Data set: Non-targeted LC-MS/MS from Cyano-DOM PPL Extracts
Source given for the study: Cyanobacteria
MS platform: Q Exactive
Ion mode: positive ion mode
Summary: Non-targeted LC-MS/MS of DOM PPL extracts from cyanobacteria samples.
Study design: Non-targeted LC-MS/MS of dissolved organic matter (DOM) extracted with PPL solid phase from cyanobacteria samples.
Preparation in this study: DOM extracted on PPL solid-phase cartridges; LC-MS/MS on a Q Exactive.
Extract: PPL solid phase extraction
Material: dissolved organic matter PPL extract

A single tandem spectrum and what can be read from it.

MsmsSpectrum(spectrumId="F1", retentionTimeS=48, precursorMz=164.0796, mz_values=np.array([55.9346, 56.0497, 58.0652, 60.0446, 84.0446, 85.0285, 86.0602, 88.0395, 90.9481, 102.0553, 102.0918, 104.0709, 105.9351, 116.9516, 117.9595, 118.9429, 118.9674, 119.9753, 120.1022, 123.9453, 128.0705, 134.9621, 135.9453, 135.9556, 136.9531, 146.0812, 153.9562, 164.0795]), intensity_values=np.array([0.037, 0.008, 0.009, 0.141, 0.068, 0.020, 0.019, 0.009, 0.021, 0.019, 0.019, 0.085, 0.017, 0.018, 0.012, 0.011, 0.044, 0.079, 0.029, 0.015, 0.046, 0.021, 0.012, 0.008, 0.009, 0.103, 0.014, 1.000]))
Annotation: Fragments with one fitting formula: 104.0709 C4H10NO2+, 102.0553 C4H8NO2+, 88.0395 C3H6NO2+, 86.0602 C4H8NO+, 85.0285 C4H5O2+, 84.0446 C4H6NO+, 60.0446 C2H6NO+, 58.0652 C3H8N+, 56.0497 C3H6N+. Commonly read as 84.0446 (glutamate or glutamine fragment), though other structures fit. No formula scored well. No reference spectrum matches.
